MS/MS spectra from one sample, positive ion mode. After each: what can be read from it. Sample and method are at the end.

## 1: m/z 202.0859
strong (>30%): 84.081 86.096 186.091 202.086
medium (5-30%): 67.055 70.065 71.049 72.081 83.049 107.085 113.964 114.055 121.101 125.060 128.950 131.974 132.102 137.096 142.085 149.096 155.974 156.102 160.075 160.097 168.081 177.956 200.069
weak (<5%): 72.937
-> Ion formula probably C12H12NO2+. Possibly formed in the source. RT 74 s.

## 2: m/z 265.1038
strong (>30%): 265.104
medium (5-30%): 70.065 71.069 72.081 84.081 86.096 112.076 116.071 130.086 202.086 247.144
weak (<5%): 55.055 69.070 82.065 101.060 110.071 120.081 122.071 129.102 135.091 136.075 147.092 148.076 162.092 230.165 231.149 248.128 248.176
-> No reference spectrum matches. Formula candidates: C10H13N6O3+ 0.20. Small ions: 116.071 C5H10NO2+, 72.081 C4H10N+, 70.065 C4H8N+. Commonly read as 70.065 (proline immonium), though other structures fit. RT 79 s.

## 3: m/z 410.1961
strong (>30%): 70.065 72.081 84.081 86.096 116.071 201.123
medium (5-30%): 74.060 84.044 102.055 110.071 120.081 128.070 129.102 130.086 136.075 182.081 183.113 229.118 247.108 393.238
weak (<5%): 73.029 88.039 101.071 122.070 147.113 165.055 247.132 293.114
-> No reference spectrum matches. No confident formula. Small ions: 84.081 C5H10N+, 72.081 C4H10N+, 70.065 C4H8N+. Commonly read as 84.081 (lysine or pipecolate immonium), 70.065 (proline immonium), though other structures fit. RT 80 s.

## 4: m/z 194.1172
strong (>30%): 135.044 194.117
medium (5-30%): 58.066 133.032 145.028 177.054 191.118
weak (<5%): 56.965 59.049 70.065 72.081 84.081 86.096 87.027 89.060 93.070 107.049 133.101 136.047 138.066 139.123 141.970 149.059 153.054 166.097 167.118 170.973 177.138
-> Likely formula C11H15NO2 ([M+H]+, ion C11H16NO2+). Confidence 0.81. RT 80 s.

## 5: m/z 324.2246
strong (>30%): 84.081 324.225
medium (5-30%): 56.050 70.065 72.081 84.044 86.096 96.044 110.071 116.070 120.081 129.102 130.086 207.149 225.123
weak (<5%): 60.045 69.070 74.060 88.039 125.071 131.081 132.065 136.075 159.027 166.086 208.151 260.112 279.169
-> Ion formula probably C15H31N3NaO3+. This ion alone may not settle the call. Confidence 0.76. RT 79 s.

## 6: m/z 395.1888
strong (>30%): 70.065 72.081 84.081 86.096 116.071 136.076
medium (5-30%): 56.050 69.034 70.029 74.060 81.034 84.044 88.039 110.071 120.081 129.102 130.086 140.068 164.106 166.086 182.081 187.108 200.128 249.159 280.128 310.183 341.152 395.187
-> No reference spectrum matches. No confident formula. Small ions: 116.071 C5H10NO2+, 86.096 C5H12N+, 84.081 C5H10N+. Commonly read as 86.096 (leucine or isoleucine immonium), 84.081 (lysine or pipecolate immonium), though other structures fit. RT 79 s.

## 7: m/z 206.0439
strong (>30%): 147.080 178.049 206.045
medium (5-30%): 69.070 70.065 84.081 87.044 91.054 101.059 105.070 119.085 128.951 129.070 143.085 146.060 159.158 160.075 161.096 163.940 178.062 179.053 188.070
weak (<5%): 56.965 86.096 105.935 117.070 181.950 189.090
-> Likely xanthurenic acid, O=C(O)c1cc(O)c2cccc(O)c2n1 (C10H7NO4, [M+H]+). RT 75 s.

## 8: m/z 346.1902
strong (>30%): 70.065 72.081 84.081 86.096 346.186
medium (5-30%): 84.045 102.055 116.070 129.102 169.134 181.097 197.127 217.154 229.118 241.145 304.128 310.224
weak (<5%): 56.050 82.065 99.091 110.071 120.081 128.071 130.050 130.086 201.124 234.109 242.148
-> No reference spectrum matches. Formula candidates: C14H28N5O3S+ 0.13. Small ions: 86.096 C5H12N+, 72.081 C4H10N+, 70.065 C4H8N+. Commonly read as 86.096 (leucine or isoleucine immonium), 70.065 (proline immonium), though other structures fit. RT 76 s.

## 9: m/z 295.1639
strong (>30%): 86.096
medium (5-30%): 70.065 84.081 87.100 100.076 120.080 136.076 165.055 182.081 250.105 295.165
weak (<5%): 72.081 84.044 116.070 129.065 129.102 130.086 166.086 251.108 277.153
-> [M+H]+ of C15H22N2O4; a weak lead is H-Leu-Tyr-OH, CC(C)CC(N)C(=O)NC(Cc1ccc(O)cc1)C(=O)O or something close to it. Class: Carboxylic acids and derivatives. Confidence 0.53. RT 76 s.
Candidates for C15H22N2O4 [M+H]+, with the chance of each: H-Leu-Tyr-OH, CC(C)CC(N)C(=O)NC(Cc1ccc(O)cc1)C(=O)O: 53%; Ile-Tyr, CCC(C)C(N)C(=O)NC(Cc1ccc(O)cc1)C(=O)O: 11%; something else: 36%

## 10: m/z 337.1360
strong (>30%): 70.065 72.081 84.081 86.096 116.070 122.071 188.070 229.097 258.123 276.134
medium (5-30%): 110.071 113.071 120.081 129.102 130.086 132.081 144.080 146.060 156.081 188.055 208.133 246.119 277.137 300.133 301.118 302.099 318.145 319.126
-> Fragment formulas: 86.096 C5H12N+, 84.081 C5H10N+, 70.065 C4H8N+. Ion formula probably C16H21N2O6+. Confidence 0.54. RT 77 s.

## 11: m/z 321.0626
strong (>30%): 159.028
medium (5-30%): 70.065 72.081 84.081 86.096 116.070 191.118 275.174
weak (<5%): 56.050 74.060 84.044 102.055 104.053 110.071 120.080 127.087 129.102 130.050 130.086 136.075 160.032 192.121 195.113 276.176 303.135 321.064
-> Fragments: 159.028 C5H4N4NaO+, 116.070 C5H10NO2+, 86.096 C5H12N+, 84.081 C5H10N+, 72.081 C4H10N+, 70.065 C4H8N+. Tentatively 5'-Methylthioinosine, CSCC1OC(n2cnc3c(=O)[nH]cnc32)C(O)C1O (C11H14N4O4S, [M+Na]+). Confidence 0.53. RT 75 s.
Candidates for C11H14N4O4S [M+Na]+, with the chance of each: 5'-Methylthioinosine, CSCC1OC(n2cnc3c(=O)[nH]cnc32)C(O)C1O: 53%; CC1(n2cnc3c(=O)[nH]cnc32)OC(CO)C(O)C1S: 5%; CSC1OC(Cn2cnc3c(=O)[nH]cnc32)C(O)C1O: 4%; something else: 38%

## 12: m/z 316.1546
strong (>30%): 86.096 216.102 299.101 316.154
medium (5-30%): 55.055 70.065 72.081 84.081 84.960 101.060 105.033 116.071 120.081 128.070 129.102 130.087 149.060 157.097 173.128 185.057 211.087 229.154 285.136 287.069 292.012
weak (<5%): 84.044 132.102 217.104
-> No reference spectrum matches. No confident formula. Small ions: 86.096 C5H12N+, 84.081 C5H10N+, 70.065 C4H8N+. Commonly read as 86.096 (leucine or isoleucine immonium), 84.081 (lysine or pipecolate immonium), 70.065 (proline immonium), though other structures fit. RT 78 s.

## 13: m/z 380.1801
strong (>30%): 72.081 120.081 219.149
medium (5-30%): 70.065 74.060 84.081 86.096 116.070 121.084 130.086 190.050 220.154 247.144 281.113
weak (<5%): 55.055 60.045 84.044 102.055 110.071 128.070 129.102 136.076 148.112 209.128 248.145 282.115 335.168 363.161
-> Peaks explained: 120.081 C8H10N+, 72.081 C4H10N+. [M+H]+ of C18H25N3O6; a weak lead is Val-Phe-Asp, CC(C)C(N)C(=O)NC(Cc1ccccc1)C(=O)NC(CC(=O)O)C(=O)O or something close to it. Class: Polypeptides. Confidence 0.62. RT 75 s.
Candidates for C18H25N3O6 [M+H]+, with the chance of each: Val-Phe-Asp, CC(C)C(N)C(=O)NC(Cc1ccccc1)C(=O)NC(CC(=O)O)C(=O)O: 62%; something else: 38%

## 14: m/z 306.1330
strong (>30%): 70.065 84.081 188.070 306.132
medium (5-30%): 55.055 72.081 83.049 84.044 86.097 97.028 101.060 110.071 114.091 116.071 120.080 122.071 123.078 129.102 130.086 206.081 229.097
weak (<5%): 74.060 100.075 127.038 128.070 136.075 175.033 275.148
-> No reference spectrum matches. No confident formula. Small ions: 86.097 C5H12N+, 84.081 C5H10N+, 70.065 C4H8N+. Commonly read as 86.097 (leucine or isoleucine immonium), 84.081 (lysine or pipecolate immonium), 70.065 (proline immonium), though other structures fit. RT 79 s.

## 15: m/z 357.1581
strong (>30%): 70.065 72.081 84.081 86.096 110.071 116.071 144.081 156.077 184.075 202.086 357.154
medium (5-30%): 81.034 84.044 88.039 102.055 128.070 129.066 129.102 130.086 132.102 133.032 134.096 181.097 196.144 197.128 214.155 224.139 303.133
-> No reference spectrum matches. Formula candidates: C15H25N4O4S+ 0.10. Small ions: 86.096 C5H12N+, 84.081 C5H10N+, 70.065 C4H8N+. Commonly read as 84.081 (lysine or pipecolate immonium), 70.065 (proline immonium), though other structures fit. RT 80 s.

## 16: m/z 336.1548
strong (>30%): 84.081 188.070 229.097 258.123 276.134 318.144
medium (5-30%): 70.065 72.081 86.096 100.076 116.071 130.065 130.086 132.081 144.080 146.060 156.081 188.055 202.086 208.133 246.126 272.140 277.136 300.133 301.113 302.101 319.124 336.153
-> Ion formula probably C16H22N3O5+. A better scan would help confirm this. Confidence 0.86. RT 75 s.

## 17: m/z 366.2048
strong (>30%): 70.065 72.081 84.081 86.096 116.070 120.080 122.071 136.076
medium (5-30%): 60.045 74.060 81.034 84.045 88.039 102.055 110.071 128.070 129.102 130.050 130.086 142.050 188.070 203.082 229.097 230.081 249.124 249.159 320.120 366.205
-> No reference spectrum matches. Formula candidates: C15H32N3O5S+ 0.18. Small ions: 86.096 C5H12N+, 84.081 C5H10N+, 70.065 C4H8N+. Commonly read as 86.096 (leucine or isoleucine immonium), 84.081 (lysine or pipecolate immonium), 70.065 (proline immonium), though other structures fit. RT 80 s.

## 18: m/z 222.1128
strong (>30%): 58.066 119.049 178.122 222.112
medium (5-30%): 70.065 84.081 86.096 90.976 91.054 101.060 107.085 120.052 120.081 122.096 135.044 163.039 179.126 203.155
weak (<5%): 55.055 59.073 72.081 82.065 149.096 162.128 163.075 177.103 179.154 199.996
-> Ion formula probably C12H16NO3+. Confidence 0.74. RT 73 s.

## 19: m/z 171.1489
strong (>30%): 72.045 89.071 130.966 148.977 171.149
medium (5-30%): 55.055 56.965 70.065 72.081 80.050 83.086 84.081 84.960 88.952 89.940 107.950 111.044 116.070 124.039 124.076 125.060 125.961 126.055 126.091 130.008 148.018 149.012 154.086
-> Assigned ions: 126.091 C7H12NO+, 89.071 C3H9N2O+, 83.086 C6H11+, 80.050 C5H6N+, 72.045 C3H6NO+, 70.065 C4H8N+. Likely formula C9H18N2O ([M+H]+, ion C9H19N2O+). RT 79 s.

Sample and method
Sample origin: Mus musculus
Acquired on: Q Exactive
Material: feces
Strain: C57BL/6N
Method: C18 UHPLC, Q Exactive, positive mode
Data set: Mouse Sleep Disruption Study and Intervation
Tags: Sleep Disruption
Accession: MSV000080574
